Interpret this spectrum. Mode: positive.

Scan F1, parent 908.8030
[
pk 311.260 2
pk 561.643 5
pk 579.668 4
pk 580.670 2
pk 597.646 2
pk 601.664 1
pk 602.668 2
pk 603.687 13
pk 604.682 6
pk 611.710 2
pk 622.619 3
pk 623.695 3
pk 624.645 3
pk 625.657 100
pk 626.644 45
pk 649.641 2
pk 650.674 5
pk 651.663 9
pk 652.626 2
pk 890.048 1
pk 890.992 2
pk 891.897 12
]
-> Best ion formula, uncertain: C59H106NO5+. Another ion of the same compound would help confirm this. It comes off at 4267 s.

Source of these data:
Sample origin: Homo sapiens
Acquired on: LTQ Orbitrap Velos
Study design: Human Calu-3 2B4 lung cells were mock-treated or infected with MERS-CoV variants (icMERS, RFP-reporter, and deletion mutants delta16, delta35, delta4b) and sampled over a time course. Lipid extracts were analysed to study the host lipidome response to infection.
Time: 0 hours
Material: Calu-3 2B4 cells
Method: lipidomics, positive mode
Treatment: MERS-CoV delta4b mutant infection
Study: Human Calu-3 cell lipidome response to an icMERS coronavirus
